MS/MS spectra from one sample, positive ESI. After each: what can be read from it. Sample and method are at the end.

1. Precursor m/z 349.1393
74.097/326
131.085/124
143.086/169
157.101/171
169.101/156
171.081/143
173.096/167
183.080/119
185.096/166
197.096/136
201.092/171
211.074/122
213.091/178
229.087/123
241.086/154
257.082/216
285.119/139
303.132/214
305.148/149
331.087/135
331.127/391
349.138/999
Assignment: Small ions: 157.101 C12H13+, 143.086 C11H11+, 74.097 C4H12N+. Retention time: 132 s.

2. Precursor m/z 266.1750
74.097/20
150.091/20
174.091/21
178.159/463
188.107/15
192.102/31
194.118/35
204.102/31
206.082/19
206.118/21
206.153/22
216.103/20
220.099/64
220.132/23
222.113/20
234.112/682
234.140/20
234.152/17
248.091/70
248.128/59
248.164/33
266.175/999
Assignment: Ion formula C15H24NO3+; adduct and structure open. Retention time: 137 s.

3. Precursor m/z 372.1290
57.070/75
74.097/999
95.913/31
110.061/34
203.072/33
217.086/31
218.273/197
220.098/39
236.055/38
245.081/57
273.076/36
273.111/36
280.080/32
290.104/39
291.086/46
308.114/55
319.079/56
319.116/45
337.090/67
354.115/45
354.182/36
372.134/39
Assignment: Ion formula C16H22NO9+; adduct and structure open. A better scan would help confirm this. Estimated probability 0.92. Retention time: 134 s.
Fragment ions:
  m/z 57.070 C4H9+
  m/z 74.097 C4H12N+
  m/z 245.081 C14H13O4+
  m/z 291.086 C15H15O6+
  m/z 308.114 C15H18NO6+
  m/z 372.134 C16H22NO9+ precursor

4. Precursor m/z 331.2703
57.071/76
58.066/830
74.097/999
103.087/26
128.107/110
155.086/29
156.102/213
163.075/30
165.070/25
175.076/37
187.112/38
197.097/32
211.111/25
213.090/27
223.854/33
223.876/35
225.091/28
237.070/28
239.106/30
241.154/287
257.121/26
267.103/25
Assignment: Small ions: 156.102 C8H14NO2+, 128.107 C7H14NO+, 74.097 C4H12N+. Retention time: 138 s.

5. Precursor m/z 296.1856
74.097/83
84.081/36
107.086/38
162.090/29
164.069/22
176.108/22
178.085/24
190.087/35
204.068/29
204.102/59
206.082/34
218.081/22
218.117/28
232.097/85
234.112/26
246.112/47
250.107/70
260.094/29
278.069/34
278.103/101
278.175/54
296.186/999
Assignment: Best ion formula, uncertain: C16H26NO4+. A better scan would help confirm this. Retention time: 132 s.

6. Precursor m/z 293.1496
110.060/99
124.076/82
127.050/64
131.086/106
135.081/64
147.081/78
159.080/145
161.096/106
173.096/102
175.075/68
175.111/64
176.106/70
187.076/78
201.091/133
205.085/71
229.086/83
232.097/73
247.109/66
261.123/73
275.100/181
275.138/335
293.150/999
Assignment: C15H21N2O4+; most likely C15H20N2O4 as [M+H]+. No structure assigned. A better scan would help confirm this. Estimated probability 0.73. Retention time: 139 s.
Fragment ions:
  m/z 110.060 C6H8NO+
  m/z 124.076 C7H10NO+
  m/z 127.050 C5H7N2O2+
  m/z 131.086 C10H11+
  m/z 135.081 C9H11O+
  m/z 147.081 C10H11O+
  m/z 159.080 C11H11O+
  m/z 161.096 C11H13O+
  m/z 173.096 C12H13O+
  m/z 175.075 C11H11O2+
  m/z 187.076 C12H11O2+
  m/z 201.091 C13H13O2+
  m/z 205.085 C12H13O3+
  m/z 229.086 C14H13O3+
  m/z 232.097 C13H14NO3+
  m/z 247.109 C13H15N2O3+
  m/z 293.150 C15H21N2O4+ precursor

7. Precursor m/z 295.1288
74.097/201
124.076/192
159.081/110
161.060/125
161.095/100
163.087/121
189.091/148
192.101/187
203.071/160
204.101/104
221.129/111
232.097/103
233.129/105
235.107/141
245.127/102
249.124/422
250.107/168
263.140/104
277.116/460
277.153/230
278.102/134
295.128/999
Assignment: Precursor loses CH2O2 to 249.124, C2H4O2 to 235.107, C2H2O3 to 221.129, C5H8O4 to 163.087. Small ions: 159.081 C11H11O+, 124.076 C7H10NO+, 74.097 C4H12N+. Retention time: 129 s.

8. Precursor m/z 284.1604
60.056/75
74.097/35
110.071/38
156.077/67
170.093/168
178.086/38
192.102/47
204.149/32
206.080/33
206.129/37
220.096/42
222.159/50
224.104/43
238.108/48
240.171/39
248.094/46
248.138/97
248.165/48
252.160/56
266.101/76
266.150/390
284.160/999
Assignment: Best ion formula, uncertain: C13H22N3O4+. This ion alone may not settle the call. Estimated probability 0.59. Retention time: 137 s.
Fragment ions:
  m/z 74.097 C4H12N+
  m/z 110.071 C5H8N3+
  m/z 156.077 C6H10N3O2+
  m/z 170.093 C7H12N3O2+
  m/z 178.086 C10H12NO2+
  m/z 192.102 C11H14NO2+
  m/z 206.129 C11H16N3O+
  m/z 224.104 C10H14N3O3+
  m/z 238.108 C12H16NO4+
  m/z 240.171 C12H22N3O2+
  m/z 266.150 C13H20N3O3+
  m/z 284.160 C13H22N3O4+ precursor

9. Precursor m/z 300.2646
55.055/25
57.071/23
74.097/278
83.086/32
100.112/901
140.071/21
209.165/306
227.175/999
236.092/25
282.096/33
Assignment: Candidate ion formulas, none certain: C16H34N3O2+, score 0.57. If right, neutral C16H33N3O2, [M+H]+. Under C16H34N3O2+: fragments: 227.175 C12H23N2O2+, 100.112 C6H14N+, 74.097 C4H12N+. Retention time: 135 s.

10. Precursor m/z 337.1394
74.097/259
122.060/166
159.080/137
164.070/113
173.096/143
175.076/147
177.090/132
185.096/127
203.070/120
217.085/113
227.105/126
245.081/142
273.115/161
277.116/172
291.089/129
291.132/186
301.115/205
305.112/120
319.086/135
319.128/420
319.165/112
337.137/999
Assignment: Small ions: 74.097 C4H12N+. Retention time: 138 s.

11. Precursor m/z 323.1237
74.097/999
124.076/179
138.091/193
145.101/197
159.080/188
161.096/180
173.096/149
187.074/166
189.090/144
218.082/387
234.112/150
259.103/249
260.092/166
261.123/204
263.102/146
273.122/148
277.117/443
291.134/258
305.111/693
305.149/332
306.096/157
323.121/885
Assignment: Small ions: 145.101 C11H13+, 124.076 C7H10NO+, 74.097 C4H12N+. Retention time: 131 s.

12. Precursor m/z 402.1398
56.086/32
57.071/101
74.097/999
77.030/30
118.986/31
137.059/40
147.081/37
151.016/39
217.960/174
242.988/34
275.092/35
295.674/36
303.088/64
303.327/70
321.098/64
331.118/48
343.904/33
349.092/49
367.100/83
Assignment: Best ion formula, uncertain: C17H24NO10+. This ion alone may not settle the call. Estimated probability 0.76. Retention time: 129 s.
Fragment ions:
  m/z 57.071 C4H9+
  m/z 74.097 C4H12N+
  m/z 303.088 C16H15O6+
  m/z 321.098 C16H17O7+

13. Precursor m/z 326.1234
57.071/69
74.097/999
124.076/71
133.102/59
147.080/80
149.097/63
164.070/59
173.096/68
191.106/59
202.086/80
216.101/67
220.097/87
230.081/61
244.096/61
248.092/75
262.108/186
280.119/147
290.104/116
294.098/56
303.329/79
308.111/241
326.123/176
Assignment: C15H20NO7+; most likely C15H19NO7 as [M+H]+. No structure assigned. Estimated probability 0.89. Retention time: 139 s.
Fragment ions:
  m/z 57.071 C4H9+
  m/z 74.097 C4H12N+
  m/z 124.076 C7H10NO+
  m/z 133.102 C10H13+
  m/z 147.080 C10H11O+
  m/z 149.097 C10H13O+
  m/z 164.070 C9H10NO2+
  m/z 173.096 C12H13O+
  m/z 202.086 C12H12NO2+
  m/z 220.097 C12H14NO3+
  m/z 230.081 C13H12NO3+
  m/z 248.092 C13H14NO4+
  m/z 262.108 C14H16NO4+
  m/z 280.119 C14H18NO5+
  m/z 290.104 C15H16NO5+
  m/z 294.098 C14H16NO6+
  m/z 326.123 C15H20NO7+ precursor

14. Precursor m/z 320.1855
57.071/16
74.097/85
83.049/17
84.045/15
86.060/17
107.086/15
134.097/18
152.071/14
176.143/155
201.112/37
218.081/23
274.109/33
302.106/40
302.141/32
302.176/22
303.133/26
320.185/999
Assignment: Best ion formula, uncertain: C18H26NO4+. Estimated probability 0.69. Retention time: 131 s.
Fragment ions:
  m/z 57.071 C4H9+
  m/z 74.097 C4H12N+
  m/z 83.049 C5H7O+
  m/z 84.045 C4H6NO+
  m/z 86.060 C4H8NO+
  m/z 107.086 C8H11+
  m/z 134.097 C9H12N+
  m/z 152.071 C8H10NO2+
  m/z 176.143 C12H18N+
  m/z 201.112 C10H17O4+
  m/z 218.081 C12H12NO3+
  m/z 302.176 C18H24NO3+
  m/z 320.185 C18H26NO4+ precursor

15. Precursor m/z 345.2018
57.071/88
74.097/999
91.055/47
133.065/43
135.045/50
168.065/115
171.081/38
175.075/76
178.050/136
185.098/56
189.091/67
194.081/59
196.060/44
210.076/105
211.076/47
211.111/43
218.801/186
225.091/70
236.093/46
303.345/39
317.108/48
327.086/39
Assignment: Small ions: 74.097 C4H12N+. Candidate ion formulas, none certain: C16H29N2O6+, score 0.15. Retention time: 129 s.

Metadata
Source given for the study: environmental samples
Mass spectrometer: Q Exactive
Study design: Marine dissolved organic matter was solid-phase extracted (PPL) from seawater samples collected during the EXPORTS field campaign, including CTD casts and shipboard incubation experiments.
Method: LC-MS/MS positive mode, Q Exactive
Setting: CTD cast seawater
Material: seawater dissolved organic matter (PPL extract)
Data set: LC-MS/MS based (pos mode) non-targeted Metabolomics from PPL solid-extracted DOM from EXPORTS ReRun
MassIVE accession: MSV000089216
